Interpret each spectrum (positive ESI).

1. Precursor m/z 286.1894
133.0892 (16), 145.0855 (47, C7H13O3+), 153.1616 (15), 157.0854 (24, C8H13O3+), 189.0420 (14), 203.1050 (16), 228.1218 (20), 241.0397 (30), 258.9266 (20), 259.0461 (9), 269.1591 (100, C11H25O7+), 270.1512 (26), 270.2080 (17), 284.1498 (26)
ID: C11H28NO7+; most likely C11H24O7 as [M+NH4]+. No structure assigned. A better scan would help confirm this. (p = 0.88). Elutes at 77 s.
Structure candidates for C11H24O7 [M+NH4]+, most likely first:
- 1,3-bis[2-(2-hydroxyethoxy)ethoxy]propan-2-ol, OCCOCCOCC(O)COCCOCCO: 0.22
- OCCOCC(CO)(COCCO)COCCO: 0.08
- COCC(O)COCC(O)COCC(O)COC: 0.04
- COCC(CO)(CO)COCC(CO)(CO)CO: 0.03
- OCCOCCOCCOCC(CO)(CO)CO: 0.03
- something else: 0.60

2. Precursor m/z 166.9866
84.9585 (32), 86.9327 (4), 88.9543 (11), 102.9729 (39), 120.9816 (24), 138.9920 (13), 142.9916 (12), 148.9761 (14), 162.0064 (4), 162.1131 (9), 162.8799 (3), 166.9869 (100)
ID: Reads as inorganic or metal-containing ion. A better scan would help confirm this. (p = 0.72). Elutes at 78 s.

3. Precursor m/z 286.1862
95.0832 (15), 102.0591 (19), 145.0898 (11), 151.1177 (3), 157.0869 (25, C8H13O3+), 184.9398 (20), 240.1445 (15, C9H22NO6+), 241.0273 (7), 263.0822 (18), 269.1600 (100, C11H25O7+)
ID: C11H28NO7+; most likely C11H24O7 as [M+NH4]+. No structure assigned. A better scan would help confirm this. (p = 0.92). Elutes at 79 s.
Structure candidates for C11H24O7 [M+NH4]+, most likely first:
- 2-[2-[2,3-bis(2-hydroxyethoxy)propoxy]ethoxy]ethanol, OCCOCCOCC(COCCO)OCCO: 0.12
- 1,3-bis[2-(2-hydroxyethoxy)ethoxy]propan-2-ol, OCCOCCOCC(O)COCCOCCO: 0.12
- OCCOCC(CO)(COCCO)COCCO: 0.06
- COCC(CO)(CO)COCC(CO)(CO)CO: 0.06
- something else: 0.64

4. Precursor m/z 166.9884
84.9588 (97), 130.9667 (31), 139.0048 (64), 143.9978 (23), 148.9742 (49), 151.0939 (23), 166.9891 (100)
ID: Reads as inorganic or metal-containing ion. (p = 0.80). Elutes at 79 s.

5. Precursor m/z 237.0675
112.9980 (5), 131.0031 (8), 133.0841 (12), 151.0290 (22), 166.0896 (6), 173.0468 (16), 189.0385 (7), 189.0596 (5), 191.0593 (15, C13H7N2+), 207.0287 (4), 209.0682 (20), 210.0806 (5), 219.0550 (47), 237.0672 (100, precursor)
ID: C14H9N2O2+; most likely C14H8N2O2 as [M+H]+. No structure assigned. A better scan would help confirm this. (p = 0.74). Elutes at 81 s.
Structure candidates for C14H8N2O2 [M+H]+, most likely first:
- Quinolactacide, O=C1c2c([nH]c3ccccc3c2=O)-c2cccn21: 0.15
- O=c1[nH]c2cccc3c(=O)[nH]c4cccc1c4c23: 0.03
- something else: 0.82

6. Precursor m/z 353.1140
156.9742 (6), 171.0357 (5), 187.1077 (7), 191.0580 (8), 209.0769 (6), 219.0534 (23), 237.0625 (43), 238.0756 (6), 255.0453 (6), 263.0803 (23, C16H11N2O2+), 307.1062 (100, C18H15N2O3+), 308.1121 (23), 309.1165 (8), 344.9018 (6)
ID: Ion formula probably C19H17N2O5+. A better scan would help confirm this. (p = 0.72). Elutes at 83 s.

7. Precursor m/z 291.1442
85.0636 (1, C5H9O+), 157.0835 (13, C6H14NaO3+), 158.0910 (1), 166.0607 (1), 178.9941 (1), 251.1023 (1), 260.9132 (1), 272.9204 (1), 291.1424 (100, precursor)
ID: C11H24NaO7+; most likely C11H24O7 as [M+Na]+. No structure assigned. This ion alone may not settle the call. (p = 0.74). Elutes at 84 s.

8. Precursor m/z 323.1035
161.0287 (4), 163.0311 (4), 207.0563 (15, C13H7N2O+), 225.0635 (7, C13H9N2O2+), 233.0671 (14), 251.0789 (22, C15H11N2O2+), 258.9084 (4), 277.0973 (100, C17H13N2O2+), 278.1062 (20), 295.1025 (13), 296.1136 (5), 296.1339 (4), 306.8983 (4), 323.0997 (33, precursor)
ID: Ion formula probably C18H15N2O4+. A better scan would help confirm this. (p = 0.73). Elutes at 87 s.

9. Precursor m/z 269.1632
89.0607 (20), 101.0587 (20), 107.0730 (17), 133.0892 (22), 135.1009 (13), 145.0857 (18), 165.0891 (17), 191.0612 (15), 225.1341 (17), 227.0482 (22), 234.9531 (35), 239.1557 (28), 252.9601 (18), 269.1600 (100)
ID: Small ions: 135.1009 C6H15O3+, 89.0607 C4H9O2+. Elutes at 89 s.

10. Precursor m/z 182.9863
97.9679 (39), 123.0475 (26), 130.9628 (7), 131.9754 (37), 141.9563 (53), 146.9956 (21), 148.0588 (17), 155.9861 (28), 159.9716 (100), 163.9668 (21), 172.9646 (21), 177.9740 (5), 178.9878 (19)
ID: Reads as inorganic or metal-containing ion. A better scan would help confirm this. (p = 0.72). Elutes at 96 s.

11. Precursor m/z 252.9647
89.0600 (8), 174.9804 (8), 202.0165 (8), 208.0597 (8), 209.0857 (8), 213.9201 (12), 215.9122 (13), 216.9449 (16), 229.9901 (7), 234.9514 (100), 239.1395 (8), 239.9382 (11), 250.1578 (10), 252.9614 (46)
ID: Reads as inorganic or metal-containing ion. A better scan would help confirm this. (p = 0.77). Elutes at 97 s.

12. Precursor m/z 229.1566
95.0826 (23), 116.0703 (100, C5H10NO2+), 140.1088 (17, C8H14NO+), 184.9704 (13), 209.9522 (28), 212.9904 (20), 213.0394 (21), 229.1556 (83, precursor)
ID: C11H21N2O3+; most likely C11H20N2O3 as [M+H]+. No structure assigned. A better scan would help confirm this. (p = 0.92). Elutes at 100 s.

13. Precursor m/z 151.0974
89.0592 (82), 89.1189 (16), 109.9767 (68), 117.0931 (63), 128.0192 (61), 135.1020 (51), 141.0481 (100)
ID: Composition C6H15O4+; not identified further. A better scan would help confirm this. Elutes at 100 s.

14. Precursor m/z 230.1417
86.0991 (27), 95.0846 (18, C7H11+), 112.1156 (17), 116.0706 (59, C5H10NO2+), 123.0797 (81, C8H11O+), 140.1126 (17), 181.0141 (20), 194.9070 (18), 196.1806 (16), 213.9171 (9), 230.1395 (100, precursor)
ID: C11H20NO4+; most likely C11H19NO4 as [M+H]+. No structure assigned. A better scan would help confirm this. (p = 0.74). Elutes at 101 s.

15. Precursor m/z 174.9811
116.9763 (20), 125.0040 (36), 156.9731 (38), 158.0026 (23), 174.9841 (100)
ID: Reads as inorganic or metal-containing ion. A better scan would help confirm this. (p = 0.78). Elutes at 102 s.

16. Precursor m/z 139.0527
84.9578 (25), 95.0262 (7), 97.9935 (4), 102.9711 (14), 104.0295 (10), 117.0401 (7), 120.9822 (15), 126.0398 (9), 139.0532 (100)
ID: Reads as inorganic or metal-containing ion. (p = 0.80). Elutes at 109 s.

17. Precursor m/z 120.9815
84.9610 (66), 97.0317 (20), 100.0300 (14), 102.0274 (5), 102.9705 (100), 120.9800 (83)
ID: Losses from the precursor: H2O to 102.9705, 2 H2O to 84.9610. Elutes at 110 s.

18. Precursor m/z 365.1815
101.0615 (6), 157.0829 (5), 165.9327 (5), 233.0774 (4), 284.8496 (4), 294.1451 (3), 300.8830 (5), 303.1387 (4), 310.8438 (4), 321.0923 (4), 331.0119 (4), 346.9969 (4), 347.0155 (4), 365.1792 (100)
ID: Small ions: 101.0615 C5H9O2+. Elutes at 114 s.

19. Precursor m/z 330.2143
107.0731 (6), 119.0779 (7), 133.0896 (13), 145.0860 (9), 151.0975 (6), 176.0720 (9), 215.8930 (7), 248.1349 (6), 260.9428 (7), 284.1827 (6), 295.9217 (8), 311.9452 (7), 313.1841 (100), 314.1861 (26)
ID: Unassigned. Elutes at 114 s.

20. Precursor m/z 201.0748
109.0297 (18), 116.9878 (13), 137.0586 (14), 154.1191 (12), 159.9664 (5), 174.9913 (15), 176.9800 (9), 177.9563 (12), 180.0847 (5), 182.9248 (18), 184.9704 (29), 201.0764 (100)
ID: Reads as inorganic or metal-containing ion. A better scan would help confirm this. (p = 0.78). Elutes at 117 s.

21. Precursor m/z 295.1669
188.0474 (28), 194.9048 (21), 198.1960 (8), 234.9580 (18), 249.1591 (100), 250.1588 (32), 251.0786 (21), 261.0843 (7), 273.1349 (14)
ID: Losses from the precursor: CH2O2 to 249.1591. Ranked ion formulas (unconfirmed): C15H23N2O4+ (36% of fragment height). Elutes at 121 s.

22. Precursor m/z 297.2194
89.0585 (3), 95.0864 (15, C7H11+), 133.0867 (2), 152.1062 (2), 154.0773 (2), 158.1189 (2), 177.1130 (3), 234.1858 (24, C15H24NO+), 235.1860 (8), 262.1990 (2), 280.1917 (100, C16H26NO3+), 281.1953 (14), 283.1761 (30), 297.2188 (79, precursor)
ID: [M+H]+ of C16H28N2O3, probably NCC1CCC(C(=O)NCC2CCC(C(=O)O)CC2)CC1. Likely class: Carboxylic acids and derivatives. (p = 0.72). Elutes at 125 s.
Structure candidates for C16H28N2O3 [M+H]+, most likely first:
- NCC1CCC(C(=O)NCC2CCC(C(=O)O)CC2)CC1: 0.72
- something else: 0.28

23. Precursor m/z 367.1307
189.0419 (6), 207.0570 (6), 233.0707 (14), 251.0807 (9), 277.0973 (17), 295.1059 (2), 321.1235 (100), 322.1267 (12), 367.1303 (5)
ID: Losses from the precursor: CH2O2 to 321.1235. Ranked ion formulas (unconfirmed): C17H23N2O5S+ (96% of fragment height). Elutes at 126 s.

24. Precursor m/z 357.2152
89.0601 (19, C4H9O2+), 101.0606 (13, C5H9O2+), 102.0628 (7), 133.0866 (25, C6H13O3+), 133.1121 (7), 145.0862 (35, C7H13O3+), 151.0921 (8), 177.1159 (16), 189.1156 (10), 195.1245 (7, C8H19O5+), 207.1216 (16, C9H19O5+), 251.1476 (11, C11H23O6+), 295.1809 (9), 357.2145 (100, precursor)
ID: C15H33O9+; most likely C15H32O9 as [M+H]+. No structure assigned. A better scan would help confirm this. (p = 0.73). Elutes at 131 s.
Structure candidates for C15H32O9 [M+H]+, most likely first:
- OCCOCCOCC(COCCOCCO)OCCOCCO: 0.16
- 1,3-bis[2-[2-(2-hydroxyethoxy)ethoxy]ethoxy]propan-2-ol, OCCOCCOCCOCC(O)COCCOCCOCCO: 0.12
- OCCOCCOCC(COCCO)(COCCO)COCCO: 0.07
- OCCOCCOCCOCCOCCOCCOCC(O)CO: 0.03
- COC(O)COCCOCCOCCOCCOCCOCCO: 0.03
- something else: 0.59

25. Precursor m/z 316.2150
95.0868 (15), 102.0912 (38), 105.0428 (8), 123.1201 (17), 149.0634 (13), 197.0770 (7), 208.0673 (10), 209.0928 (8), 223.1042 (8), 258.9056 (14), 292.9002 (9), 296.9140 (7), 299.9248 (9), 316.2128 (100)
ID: Ion formula probably C16H30NO5+. A better scan would help confirm this. Elutes at 134 s.

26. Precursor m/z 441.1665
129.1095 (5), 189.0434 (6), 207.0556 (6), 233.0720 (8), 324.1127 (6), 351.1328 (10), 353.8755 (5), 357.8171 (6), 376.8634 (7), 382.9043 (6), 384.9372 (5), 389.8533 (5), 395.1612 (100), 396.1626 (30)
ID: Losses from the precursor: CH2O2 to 395.1612. Elutes at 135 s.

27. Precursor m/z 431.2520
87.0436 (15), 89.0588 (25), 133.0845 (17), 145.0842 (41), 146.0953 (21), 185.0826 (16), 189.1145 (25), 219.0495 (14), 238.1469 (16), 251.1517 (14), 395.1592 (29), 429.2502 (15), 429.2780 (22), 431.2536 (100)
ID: Small ions: 89.0588 C4H9O2+, 87.0436 C4H7O2+. Elutes at 137 s.

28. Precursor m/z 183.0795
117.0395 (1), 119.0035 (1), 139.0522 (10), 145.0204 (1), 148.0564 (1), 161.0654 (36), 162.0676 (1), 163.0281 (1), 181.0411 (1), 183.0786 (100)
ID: Reads as inorganic or metal-containing ion. A better scan would help confirm this. (p = 0.63). Elutes at 140 s.

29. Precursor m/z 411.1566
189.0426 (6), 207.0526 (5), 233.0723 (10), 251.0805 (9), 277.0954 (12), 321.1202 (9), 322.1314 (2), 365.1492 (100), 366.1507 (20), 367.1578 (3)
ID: Losses from the precursor: CH2O2 to 365.1492. Ranked ion formulas (unconfirmed): C22H23N2O6+ (97% of fragment height); C19H27N2O6S+ (97% of fragment height). Top candidate: [M+H]+ of C22H22N2O6. If C22H23N2O6+: peaks explained: 365.1492 C21H21N2O4+, 277.0954 C17H13N2O2+, 251.0805 C15H11N2O2+, 233.0723 C15H9N2O+. Elutes at 140 s.

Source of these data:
Sample origin: Homo sapiens
Mass spectrometer: maXis
Method: C18 reverse phase, ESI positive, maXis
Material: facial skin swab
Extract: ethanol-water 1:1
Clinical group: healthy
Project: Shiseido skin samples
Accession: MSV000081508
